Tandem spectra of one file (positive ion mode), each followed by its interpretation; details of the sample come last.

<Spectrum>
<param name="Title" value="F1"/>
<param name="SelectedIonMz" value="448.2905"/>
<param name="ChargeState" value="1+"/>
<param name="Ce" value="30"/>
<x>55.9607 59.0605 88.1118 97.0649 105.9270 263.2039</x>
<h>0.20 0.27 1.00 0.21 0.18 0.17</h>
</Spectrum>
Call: Small ions: 97.0649 C6H9O+, 88.1118 C5H14N+, 59.0605 C2H7N2+. No formula scored well. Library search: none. tR 4.2 min.

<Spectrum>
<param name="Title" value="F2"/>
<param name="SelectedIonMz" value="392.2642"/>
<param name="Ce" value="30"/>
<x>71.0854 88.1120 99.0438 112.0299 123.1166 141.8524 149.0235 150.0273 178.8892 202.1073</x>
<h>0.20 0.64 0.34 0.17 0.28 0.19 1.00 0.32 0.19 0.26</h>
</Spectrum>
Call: Ion formula probably C19H38NO7+. This ion alone may not settle the call. Estimated probability 0.79. The spectrum may be mixed. tR 4.2 min.
Assigned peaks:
71.0854 = C5H11+
88.1120 = C5H14N+
99.0438 = C5H7O2+
123.1166 = C9H15+
149.0235 = C8H5O3+
202.1073 = C9H16NO4+

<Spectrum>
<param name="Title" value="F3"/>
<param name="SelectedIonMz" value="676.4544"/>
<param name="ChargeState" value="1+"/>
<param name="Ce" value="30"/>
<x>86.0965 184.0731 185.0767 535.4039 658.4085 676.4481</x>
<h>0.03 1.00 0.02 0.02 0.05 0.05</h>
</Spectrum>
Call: Ion C35H67NO9P+, likely [M+H]+ of C35H66NO9P; structure open. Class: Glycerophospholipids. Estimated probability 0.87. tR 4.2 min.
Assigned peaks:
184.0731 = C5H15NO4P+
676.4481 = precursor

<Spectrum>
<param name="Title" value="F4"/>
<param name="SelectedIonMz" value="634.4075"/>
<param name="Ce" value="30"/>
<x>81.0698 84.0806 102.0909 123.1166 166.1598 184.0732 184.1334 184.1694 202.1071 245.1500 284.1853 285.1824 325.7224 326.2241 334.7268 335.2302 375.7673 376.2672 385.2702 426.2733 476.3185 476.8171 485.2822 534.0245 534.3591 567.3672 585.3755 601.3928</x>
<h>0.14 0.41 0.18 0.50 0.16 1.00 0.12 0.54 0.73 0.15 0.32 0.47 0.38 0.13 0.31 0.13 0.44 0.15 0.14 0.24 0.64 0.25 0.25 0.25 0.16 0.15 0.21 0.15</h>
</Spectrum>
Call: Ion C32H61NO9P+, likely [M+H]+ of C32H60NO9P; structure open. Class: Glycerophospholipids. A better scan would help confirm this. Estimated probability 0.72. The spectrum may be mixed. tR 4.2 min.
Assigned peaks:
81.0698 = C6H9+
84.0806 = C5H10N+
102.0909 = C5H12NO+
123.1166 = C9H15+
184.0732 = C5H15NO4P+
184.1334 = C10H18NO2+
184.1694 = C11H22NO+
202.1071 = C9H16NO4+
284.1853 = C15H26NO4+
285.1824 = C12H30O5P+
385.2702 = C18H42O6P+
567.3672 = C31H54NO6P+•

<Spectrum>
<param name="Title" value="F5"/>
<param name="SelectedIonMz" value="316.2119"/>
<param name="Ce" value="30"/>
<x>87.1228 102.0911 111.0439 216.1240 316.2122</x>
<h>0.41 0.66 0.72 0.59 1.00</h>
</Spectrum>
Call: Ion formula probably C16H30NO5+. A better scan would help confirm this. Estimated probability 0.80. tR 4.2 min.
Assigned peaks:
102.0911 = C5H12NO+
111.0439 = C6H7O2+
316.2122 = precursor

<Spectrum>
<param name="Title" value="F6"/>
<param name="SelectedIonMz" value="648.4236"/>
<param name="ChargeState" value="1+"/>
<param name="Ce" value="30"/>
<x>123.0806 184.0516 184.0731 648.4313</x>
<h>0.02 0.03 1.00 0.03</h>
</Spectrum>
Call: Ion formula probably C33H63NO9P+. Estimated probability 0.54. tR 4.2 min.
Assigned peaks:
184.0731 = C5H15NO4P+

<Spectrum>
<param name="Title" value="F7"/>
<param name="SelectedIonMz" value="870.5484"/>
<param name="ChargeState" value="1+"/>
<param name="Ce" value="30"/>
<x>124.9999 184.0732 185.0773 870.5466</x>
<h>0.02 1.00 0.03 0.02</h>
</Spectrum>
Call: Ion formula probably C46H81NO12P+. Estimated probability 0.82. tR 4.2 min.
Assigned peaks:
184.0732 = C5H15NO4P+
870.5466 = precursor
Candidates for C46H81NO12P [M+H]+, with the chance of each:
0.06 CCCCCC(O)C=CC1C(=O)CC(O)C1CCCCCCC(=O)OCC(COP(=O)(O)OCC[N+](C)(C)C)OC(=O)CCCCCCCCc1oc(CCC)c(C)c1C
0.06 CCCCCC(O)C=CC1C(=O)CC(O)C1CCCCCCC(=O)OC(COC(=O)CCCCCCCCc1oc(CCC)c(C)c1C)COP(=O)(O)OCC[N+](C)(C)C
0.88 none of these

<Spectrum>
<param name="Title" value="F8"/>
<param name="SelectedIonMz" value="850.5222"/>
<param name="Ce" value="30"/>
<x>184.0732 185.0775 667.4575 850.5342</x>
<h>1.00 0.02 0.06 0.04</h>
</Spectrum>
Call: Ion formula probably C46H77NO11P+. Estimated probability 0.82. tR 4.2 min.
Assigned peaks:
184.0732 = C5H15NO4P+
667.4575 = C41H63O7+

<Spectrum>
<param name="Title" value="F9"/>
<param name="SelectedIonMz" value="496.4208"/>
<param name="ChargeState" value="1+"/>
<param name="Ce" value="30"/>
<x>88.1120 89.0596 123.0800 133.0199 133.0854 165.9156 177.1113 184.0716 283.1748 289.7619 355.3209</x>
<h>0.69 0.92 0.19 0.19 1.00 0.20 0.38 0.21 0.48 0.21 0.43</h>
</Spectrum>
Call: Ion formula probably C26H58NO7+. Estimated probability 0.68. The spectrum may be mixed. tR 4.2 min.
Assigned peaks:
123.0800 = C8H11O+
283.1748 = C12H27O7+

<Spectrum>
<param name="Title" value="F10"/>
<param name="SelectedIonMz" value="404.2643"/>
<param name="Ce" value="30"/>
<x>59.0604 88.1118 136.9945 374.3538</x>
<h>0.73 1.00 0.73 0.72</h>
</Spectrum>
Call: Ion formula probably C20H38NO7+. A better scan would help confirm this. Estimated probability 0.88. tR 4.2 min.
Assigned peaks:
88.1118 = C5H14N+

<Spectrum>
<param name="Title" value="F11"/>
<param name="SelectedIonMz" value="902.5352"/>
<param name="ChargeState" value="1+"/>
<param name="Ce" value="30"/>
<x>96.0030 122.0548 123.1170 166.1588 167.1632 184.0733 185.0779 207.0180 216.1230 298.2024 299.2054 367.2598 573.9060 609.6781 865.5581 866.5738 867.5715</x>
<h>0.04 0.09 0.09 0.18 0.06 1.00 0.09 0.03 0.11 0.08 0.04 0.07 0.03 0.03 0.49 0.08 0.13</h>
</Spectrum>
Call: Small ions: 166.1588 C11H20N+, 123.1170 C9H15+. No formula scored well. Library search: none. tR 4.2 min.

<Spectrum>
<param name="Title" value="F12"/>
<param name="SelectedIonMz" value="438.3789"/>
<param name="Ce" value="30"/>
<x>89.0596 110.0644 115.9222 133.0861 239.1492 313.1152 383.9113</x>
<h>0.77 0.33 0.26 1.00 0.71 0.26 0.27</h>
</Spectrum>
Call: Ion C23H52NO6+, likely [M+NH4]+ of C23H48O6; structure open. Class: Organooxygen compounds. Estimated probability 0.89. The spectrum may be mixed. tR 4.2 min.
Assigned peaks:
239.1492 = C10H23O6+
Candidates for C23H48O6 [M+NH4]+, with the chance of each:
0.15 2-[2-[2-[2-(2-tridecoxyethoxy)ethoxy]ethoxy]ethoxy]ethanol, CCCCCCCCCCCCCOCCOCCOCCOCCOCCO
0.05 CCCCCCCCCCCC(C)OCCOCCOCCOCCOCCO (in silico)
0.80 none of these

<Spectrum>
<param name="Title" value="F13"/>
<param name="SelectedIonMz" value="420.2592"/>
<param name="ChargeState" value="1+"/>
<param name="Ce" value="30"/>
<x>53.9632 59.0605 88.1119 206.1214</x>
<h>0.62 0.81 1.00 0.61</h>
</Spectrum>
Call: Ion formula probably C20H38NO8+. A better scan would help confirm this. Some main peaks are unassigned, so the spectrum may be mixed. tR 4.2 min.

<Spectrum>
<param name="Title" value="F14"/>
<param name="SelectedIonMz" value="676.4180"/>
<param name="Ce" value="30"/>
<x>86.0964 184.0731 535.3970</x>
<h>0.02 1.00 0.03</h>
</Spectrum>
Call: Likely the lipid PC 26:3;O2 (C34H62NO10P, [M+H]+). Estimated probability 0.87. The spectrum may be mixed. tR 4.2 min.
Assigned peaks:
184.0731 = C5H15NO4P+

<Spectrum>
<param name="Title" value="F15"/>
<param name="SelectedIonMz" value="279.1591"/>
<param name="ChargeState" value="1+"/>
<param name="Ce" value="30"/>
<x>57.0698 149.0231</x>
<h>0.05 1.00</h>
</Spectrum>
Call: Ion C16H23O4+, likely [M+H]+ of C16H22O4; structure open. Class: Benzene and substituted derivatives. Estimated probability 0.98. tR 4.2 min.
Assigned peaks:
57.0698 = C4H9+
149.0231 = C8H5O3+
Candidates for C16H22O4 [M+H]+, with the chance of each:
0.30 Dibutyl phthalate, CCCCOC(=O)c1ccccc1C(=O)OCCCC
0.08 Diisobutyl phthalate, CC(C)COC(=O)c1ccccc1C(=O)OCC(C)C
0.62 none of these

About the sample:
Sample origin: Caenorhabditis elegans
Acquired on: Thermo Orbitrap ID-X Tribrid
Sample metadata: method: positive mode lipidomics, C18; genotype: osm-8(dr170) mutant; time: day 1 adult; material: whole worms (day 1 adults); medium: NGM plates with OP50, 51 mM NaCl; chromatography: Reversed phase; Thermo Accucore Vanquish C18+ UHPLC (100 x 2.1mm, 1.5um)
Study: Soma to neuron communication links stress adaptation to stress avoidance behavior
